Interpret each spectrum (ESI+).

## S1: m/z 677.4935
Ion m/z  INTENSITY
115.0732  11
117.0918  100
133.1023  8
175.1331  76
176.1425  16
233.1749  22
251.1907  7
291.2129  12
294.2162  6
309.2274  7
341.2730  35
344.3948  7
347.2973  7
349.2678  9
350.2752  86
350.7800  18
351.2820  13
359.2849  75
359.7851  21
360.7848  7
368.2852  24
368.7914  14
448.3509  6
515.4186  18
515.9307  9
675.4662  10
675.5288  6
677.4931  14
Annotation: By mass alone: 133.1023 C10H13+. It comes off at 8.2 min.

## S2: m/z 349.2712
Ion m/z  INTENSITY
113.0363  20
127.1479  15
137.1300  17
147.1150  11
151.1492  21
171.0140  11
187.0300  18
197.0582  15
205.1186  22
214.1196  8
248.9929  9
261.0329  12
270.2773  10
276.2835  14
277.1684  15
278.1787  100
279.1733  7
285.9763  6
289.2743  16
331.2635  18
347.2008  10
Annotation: By mass alone: 151.1492 C11H19+, 127.1479 C9H19+. It comes off at 8.2 min.

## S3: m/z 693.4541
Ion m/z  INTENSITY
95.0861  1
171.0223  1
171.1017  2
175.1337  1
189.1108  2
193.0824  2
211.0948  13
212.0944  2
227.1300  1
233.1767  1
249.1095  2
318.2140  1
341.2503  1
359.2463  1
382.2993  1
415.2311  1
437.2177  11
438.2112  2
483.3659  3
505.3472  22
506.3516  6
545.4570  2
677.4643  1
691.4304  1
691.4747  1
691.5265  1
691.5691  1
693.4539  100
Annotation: Best ion formula, uncertain: C37H66NaO10+. It comes off at 8.3 min.
Annotated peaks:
- 171.1017 C9H15O3+
- 175.1337 C9H19O3+
- 189.1108 C9H17O4+
- 193.0824 C9H14NaO3+
- 211.0948 C9H16NaO4+
- 227.1300 C12H19O4+
- 233.1767 C12H25O4+
- 249.1095 C12H18NaO4+
- 341.2503 C23H33O2+
- 437.2177 C21H34NaO8+
- 505.3472 C28H50NaO6+
- 693.4539 precursor

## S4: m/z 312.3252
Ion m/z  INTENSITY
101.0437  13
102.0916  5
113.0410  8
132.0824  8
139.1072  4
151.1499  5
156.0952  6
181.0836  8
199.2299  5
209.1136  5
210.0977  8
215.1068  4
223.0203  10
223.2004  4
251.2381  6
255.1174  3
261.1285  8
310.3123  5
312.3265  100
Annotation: Best ion formula, uncertain: C20H42NO+. The call may need more than this one scan. It comes off at 8.3 min.

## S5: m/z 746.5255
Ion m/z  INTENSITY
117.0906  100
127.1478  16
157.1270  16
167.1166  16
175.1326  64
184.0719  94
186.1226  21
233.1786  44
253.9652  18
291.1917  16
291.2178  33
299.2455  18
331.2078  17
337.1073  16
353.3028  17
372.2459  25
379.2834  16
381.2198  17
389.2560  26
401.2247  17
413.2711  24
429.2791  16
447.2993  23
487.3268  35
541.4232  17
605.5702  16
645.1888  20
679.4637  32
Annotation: By mass alone: 127.1478 C9H19+. It comes off at 8.5 min.

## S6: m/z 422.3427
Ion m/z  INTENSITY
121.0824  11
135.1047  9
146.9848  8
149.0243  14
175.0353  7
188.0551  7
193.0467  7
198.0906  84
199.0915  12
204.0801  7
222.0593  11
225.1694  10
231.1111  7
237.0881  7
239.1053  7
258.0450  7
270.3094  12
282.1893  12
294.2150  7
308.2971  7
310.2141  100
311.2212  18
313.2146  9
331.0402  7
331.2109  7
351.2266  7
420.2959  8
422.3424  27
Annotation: Best ion formula, uncertain: C29H44NO+. It comes off at 8.7 min.

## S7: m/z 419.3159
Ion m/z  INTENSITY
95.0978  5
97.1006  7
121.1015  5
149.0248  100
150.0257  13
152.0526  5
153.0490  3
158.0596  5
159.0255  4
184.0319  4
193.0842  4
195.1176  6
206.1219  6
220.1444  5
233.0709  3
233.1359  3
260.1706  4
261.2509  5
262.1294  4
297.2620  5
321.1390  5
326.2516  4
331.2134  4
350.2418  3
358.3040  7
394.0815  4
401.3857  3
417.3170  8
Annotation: C26H43O4+; most likely C26H42O4 as [M+H]+. No structure assigned. Likely class: Benzene and substituted derivatives. It comes off at 8.7 min.
Annotated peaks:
- 97.1006 C7H13+
- 121.1015 C9H13+
- 149.0248 C8H5O3+
- 195.1176 C15H15+

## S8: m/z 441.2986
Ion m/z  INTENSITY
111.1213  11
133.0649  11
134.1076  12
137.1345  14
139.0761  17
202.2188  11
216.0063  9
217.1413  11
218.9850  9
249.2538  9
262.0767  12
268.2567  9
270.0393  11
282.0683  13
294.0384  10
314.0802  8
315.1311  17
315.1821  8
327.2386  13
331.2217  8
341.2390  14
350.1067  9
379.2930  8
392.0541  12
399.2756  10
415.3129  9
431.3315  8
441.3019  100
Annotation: Best ion formula, uncertain: C26H42NaO4+. Another ion of the same compound would help confirm this. It comes off at 8.8 min.

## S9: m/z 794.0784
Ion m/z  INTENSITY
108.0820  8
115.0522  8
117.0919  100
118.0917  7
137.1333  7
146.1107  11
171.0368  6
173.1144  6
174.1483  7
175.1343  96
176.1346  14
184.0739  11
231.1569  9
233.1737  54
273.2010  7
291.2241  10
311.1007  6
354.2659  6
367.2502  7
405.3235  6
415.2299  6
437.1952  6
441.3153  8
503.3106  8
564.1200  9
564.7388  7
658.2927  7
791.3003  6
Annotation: By mass alone: 137.1333 C10H17+, 117.0919 C6H13O2+, 108.0820 C7H10N+. It comes off at 8.9 min.

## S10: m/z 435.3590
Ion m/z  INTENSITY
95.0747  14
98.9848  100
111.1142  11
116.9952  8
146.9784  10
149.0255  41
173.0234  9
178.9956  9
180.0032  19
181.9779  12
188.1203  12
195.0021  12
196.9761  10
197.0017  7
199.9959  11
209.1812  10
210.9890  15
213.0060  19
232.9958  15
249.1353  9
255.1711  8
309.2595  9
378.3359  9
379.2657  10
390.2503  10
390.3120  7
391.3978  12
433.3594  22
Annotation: [M+H]+ of C24H51O4P; best candidate, uncertain: Tris(2-ethylhexyl)phosphate, CCCCC(CC)COP(=O)(OCC(CC)CCCC)OCC(CC)CCCC. Much of the strong signal is not assigned to this ion. It comes off at 9.0 min.

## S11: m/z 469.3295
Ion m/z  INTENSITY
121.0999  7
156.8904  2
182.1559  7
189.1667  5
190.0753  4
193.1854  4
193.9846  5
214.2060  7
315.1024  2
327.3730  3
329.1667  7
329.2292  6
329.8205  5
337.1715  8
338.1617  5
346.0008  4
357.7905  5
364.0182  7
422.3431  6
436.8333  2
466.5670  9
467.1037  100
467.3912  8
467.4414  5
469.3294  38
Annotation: Best ion formula, uncertain: C28H46NaO4+. Another ion of the same compound would help confirm this. It comes off at 9.1 min.

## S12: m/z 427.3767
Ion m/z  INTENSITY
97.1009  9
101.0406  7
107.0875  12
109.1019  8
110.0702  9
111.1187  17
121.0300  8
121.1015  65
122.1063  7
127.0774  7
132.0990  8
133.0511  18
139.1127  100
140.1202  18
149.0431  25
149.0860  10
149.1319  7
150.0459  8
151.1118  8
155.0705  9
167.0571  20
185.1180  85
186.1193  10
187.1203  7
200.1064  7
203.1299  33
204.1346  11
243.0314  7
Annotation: C26H51O4+; most likely C26H50O4 as [M+H]+. No structure assigned. Likely class: Fatty Acyls. It comes off at 9.2 min.
Chance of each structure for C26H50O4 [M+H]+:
- Dioctyl sebacate, CCCCCCCCOC(=O)CCCCCCCCC(=O)OCCCCCCCC: 0.09
- 10-hexadecoxy-10-oxodecanoic acid, CCCCCCCCCCCCCCCCOC(=O)CCCCCCCCC(=O)O: 0.05
- 10-hexadecan-8-yloxy-10-oxodecanoic acid, CCCCCCCCC(CCCCCCC)OC(=O)CCCCCCCCC(=O)O: 0.03
- something else: 0.83
Annotated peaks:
- 97.1009 C7H13+
- 109.1019 C8H13+
- 121.1015 C9H13+
- 139.1127 C9H15O+
- 149.1319 C11H17+
- 151.1118 C10H15O+
- 155.0705 C8H11O3+
- 185.1180 C10H17O3+

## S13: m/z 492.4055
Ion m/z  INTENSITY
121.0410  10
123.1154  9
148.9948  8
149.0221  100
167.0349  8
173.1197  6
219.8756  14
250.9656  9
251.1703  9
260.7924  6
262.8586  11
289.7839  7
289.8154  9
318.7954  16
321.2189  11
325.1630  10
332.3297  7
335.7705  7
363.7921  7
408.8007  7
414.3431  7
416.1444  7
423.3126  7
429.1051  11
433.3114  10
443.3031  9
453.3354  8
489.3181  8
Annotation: Best ion formula, uncertain: C30H54NO4+. Likely class: Benzene and substituted derivatives. It comes off at 9.2 min.
Chance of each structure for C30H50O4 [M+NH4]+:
- Diundecyl phthalate, CCCCCCCCCCCOC(=O)c1ccccc1C(=O)OCCCCCCCCCCC: 0.21
- something else: 0.79
Annotated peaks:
- 149.0221 C8H5O3+
- 167.0349 C8H7O4+
- 332.3297 C23H42N+

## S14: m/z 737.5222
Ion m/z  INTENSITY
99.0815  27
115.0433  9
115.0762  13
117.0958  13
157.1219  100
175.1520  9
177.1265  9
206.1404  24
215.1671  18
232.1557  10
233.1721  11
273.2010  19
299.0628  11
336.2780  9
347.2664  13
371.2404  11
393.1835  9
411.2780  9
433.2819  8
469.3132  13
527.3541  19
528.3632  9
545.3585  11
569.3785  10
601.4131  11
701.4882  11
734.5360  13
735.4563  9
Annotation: By mass alone: 115.0762 C6H11O2+, 99.0815 C6H11O+. It comes off at 9.3 min.

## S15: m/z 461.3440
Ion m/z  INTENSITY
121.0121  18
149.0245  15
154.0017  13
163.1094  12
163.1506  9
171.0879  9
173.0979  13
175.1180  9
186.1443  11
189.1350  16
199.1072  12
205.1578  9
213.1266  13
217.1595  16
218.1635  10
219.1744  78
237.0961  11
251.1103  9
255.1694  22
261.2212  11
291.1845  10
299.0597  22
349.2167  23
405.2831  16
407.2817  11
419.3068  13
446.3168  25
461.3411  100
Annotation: Neutral losses: C4H8 to 405.2831. It comes off at 9.3 min.

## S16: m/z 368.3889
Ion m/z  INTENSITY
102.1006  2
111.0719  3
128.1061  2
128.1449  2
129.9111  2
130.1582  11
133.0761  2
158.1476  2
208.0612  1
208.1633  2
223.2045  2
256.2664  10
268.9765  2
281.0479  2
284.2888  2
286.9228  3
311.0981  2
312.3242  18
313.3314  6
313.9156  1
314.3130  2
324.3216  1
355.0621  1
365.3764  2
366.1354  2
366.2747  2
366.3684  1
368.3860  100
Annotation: Best ion formula, uncertain: C24H50NO+. It comes off at 9.3 min.

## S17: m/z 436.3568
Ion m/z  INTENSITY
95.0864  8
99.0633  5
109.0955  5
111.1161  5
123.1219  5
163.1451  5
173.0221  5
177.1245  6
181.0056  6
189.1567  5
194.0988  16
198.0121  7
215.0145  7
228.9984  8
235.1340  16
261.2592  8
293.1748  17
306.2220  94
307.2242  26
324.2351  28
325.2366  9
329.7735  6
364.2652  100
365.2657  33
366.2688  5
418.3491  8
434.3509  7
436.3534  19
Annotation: By mass alone: 111.1161 C8H15+, 95.0864 C7H11+. It comes off at 9.4 min.

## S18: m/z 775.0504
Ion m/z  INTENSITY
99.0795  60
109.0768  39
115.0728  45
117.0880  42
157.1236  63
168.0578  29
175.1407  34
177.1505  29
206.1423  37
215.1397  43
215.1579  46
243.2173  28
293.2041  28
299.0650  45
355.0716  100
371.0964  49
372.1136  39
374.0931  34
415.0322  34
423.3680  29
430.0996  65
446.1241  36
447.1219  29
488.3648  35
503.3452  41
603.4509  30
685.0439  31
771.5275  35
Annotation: By mass alone: 157.1236 C9H17O2+, 109.0768 C6H9N2+. It comes off at 9.4 min.

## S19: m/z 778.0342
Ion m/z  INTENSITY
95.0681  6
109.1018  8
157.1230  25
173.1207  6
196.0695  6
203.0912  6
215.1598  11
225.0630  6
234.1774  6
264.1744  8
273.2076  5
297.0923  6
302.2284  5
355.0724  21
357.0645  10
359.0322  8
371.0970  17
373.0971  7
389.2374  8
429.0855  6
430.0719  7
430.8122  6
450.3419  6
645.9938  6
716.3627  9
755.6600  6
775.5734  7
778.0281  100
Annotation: Neutral losses: C5H8O4 to 645.9938. By mass alone: 109.1018 C8H13+. It comes off at 9.5 min.

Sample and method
Instrument: maXis
Sample: run type: blank; method: C18 reversed phase, ESI positive, maXis Q-TOF
Data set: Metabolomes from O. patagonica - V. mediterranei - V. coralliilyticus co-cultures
Keywords: Coral, vibrio, Coral bleaching
